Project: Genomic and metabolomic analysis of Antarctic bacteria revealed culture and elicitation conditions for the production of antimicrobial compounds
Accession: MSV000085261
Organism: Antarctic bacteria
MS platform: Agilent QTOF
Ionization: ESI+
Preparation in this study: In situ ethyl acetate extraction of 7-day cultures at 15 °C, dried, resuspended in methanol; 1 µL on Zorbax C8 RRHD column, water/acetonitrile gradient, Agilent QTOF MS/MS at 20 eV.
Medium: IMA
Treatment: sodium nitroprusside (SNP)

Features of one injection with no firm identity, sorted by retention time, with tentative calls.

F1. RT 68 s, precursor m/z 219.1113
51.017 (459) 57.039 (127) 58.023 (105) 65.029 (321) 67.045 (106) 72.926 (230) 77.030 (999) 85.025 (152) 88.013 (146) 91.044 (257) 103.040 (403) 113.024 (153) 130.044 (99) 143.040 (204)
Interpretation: Ion formula probably C10H16N2NaO2+. Another ion of the same compound would help confirm this. Some main peaks are unassigned, so the spectrum may be mixed.

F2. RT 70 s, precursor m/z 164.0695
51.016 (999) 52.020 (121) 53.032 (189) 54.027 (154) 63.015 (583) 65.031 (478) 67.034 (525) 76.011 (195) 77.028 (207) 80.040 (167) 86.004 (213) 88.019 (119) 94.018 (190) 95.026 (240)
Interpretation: Ion formula probably C9H10NO2+. This scan alone may not settle the call. Some main peaks are unassigned, so the spectrum may be mixed.

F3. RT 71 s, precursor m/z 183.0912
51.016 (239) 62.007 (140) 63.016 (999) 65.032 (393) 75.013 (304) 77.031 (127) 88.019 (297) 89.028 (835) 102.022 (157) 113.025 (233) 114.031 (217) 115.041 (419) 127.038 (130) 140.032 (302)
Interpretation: Ion formula probably C12H11N2+. This scan alone may not settle the call. Some main peaks are unassigned, so the spectrum may be mixed.

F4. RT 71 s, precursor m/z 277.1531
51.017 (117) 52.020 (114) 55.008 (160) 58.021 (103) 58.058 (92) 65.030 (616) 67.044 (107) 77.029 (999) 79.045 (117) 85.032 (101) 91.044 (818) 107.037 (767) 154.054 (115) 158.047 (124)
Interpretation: Composition C15H21N2O3+; not identified further. This scan alone may not settle the call. Some main peaks are unassigned, so the spectrum may be mixed.

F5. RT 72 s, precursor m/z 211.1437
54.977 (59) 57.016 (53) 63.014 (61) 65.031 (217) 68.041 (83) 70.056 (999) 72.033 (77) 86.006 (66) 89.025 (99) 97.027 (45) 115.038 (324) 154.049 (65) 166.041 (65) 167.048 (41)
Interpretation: Ion formula probably C11H19N2O2+. This scan alone may not settle the call. Some main peaks are unassigned, so the spectrum may be mixed.

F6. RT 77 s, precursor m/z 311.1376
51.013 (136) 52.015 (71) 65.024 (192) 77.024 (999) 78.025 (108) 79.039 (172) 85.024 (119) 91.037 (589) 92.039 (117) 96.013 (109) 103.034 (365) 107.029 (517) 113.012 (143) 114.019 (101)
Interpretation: Composition C18H19N2O3+; not identified further. This scan alone may not settle the call. Some main peaks are unassigned, so the spectrum may be mixed.

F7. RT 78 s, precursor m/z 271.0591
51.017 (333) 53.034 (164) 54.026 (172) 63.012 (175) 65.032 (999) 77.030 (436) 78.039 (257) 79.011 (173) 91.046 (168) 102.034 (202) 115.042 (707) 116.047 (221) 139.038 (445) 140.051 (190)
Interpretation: Composition C15H11O5+; not identified further. This scan alone may not settle the call. Some main peaks are unassigned, so the spectrum may be mixed.

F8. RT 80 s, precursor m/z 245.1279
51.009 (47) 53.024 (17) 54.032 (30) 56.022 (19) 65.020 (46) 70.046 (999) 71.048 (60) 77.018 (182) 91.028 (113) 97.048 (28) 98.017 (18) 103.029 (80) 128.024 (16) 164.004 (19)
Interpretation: Ion formula probably C14H17N2O2+. This scan alone may not settle the call. Some main peaks are unassigned, so the spectrum may be mixed.

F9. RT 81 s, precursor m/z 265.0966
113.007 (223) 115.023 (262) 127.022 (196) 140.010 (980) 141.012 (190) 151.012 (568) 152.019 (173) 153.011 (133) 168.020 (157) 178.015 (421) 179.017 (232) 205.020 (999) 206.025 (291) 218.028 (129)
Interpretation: Ion formula probably C16H13N2O2+. This scan alone may not settle the call. Some main peaks are unassigned, so the spectrum may be mixed.

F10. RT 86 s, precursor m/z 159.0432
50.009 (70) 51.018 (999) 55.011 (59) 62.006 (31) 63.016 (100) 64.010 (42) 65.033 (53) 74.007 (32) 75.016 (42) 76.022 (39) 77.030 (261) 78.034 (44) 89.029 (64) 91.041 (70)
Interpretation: Composition C10H7O2+; not identified further. This scan alone may not settle the call. Some main peaks are unassigned, so the spectrum may be mixed.

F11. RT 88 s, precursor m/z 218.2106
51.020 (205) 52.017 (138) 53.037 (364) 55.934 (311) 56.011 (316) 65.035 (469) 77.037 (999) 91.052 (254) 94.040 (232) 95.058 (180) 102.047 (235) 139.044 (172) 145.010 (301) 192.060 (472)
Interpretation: Ion formula probably C12H28NO2+. This scan alone may not settle the call. Some main peaks are unassigned, so the spectrum may be mixed.

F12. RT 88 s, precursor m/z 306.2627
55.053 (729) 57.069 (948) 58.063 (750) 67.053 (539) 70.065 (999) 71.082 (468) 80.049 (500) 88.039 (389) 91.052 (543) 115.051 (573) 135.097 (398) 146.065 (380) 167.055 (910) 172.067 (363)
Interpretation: Ion formula probably C16H36NO4+. This scan alone may not settle the call. Some main peaks are unassigned, so the spectrum may be mixed.

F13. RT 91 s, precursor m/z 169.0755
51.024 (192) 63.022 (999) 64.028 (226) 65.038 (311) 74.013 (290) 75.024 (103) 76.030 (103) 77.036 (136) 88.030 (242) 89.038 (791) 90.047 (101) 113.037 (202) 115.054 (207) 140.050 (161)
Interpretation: Tentatively Norharman, c1ccc2c(c1)[nH]c1cnccc12 (C11H8N2, [M+H]+). (p = 0.53).
Peaks: 140.050: C10H6N+ (loss of CH3N); 115.054: C9H7+ (loss of C2H2N2); 113.037: C9H5+ (loss of C2H4N2); 89.038: C7H5+ (loss of C4H4N2); 65.038: C5H5+ (loss of C6H4N2); 63.022: C5H3+ (loss of C6H6N2); 51.024: C4H3+ (loss of C7H6N2)
Possible structures for C11H8N2 [M+H]+ (probability): Norharman, c1ccc2c(c1)[nH]c1cnccc12, p=0.53; C1=Cc2c[nH]c3cccc(c23)C=N1, p=0.04; none of these, p=0.43

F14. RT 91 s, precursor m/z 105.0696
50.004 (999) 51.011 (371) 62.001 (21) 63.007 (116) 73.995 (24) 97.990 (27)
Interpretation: Ion formula probably C8H9+. Some main peaks are unassigned, so the spectrum may be mixed.

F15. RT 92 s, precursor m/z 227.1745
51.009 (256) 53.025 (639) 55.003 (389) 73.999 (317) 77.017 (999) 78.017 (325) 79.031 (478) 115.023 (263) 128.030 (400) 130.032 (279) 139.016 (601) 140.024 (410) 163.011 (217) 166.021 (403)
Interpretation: Ion formula probably C12H23N2O2+. This scan alone may not settle the call. Some main peaks are unassigned, so the spectrum may be mixed.
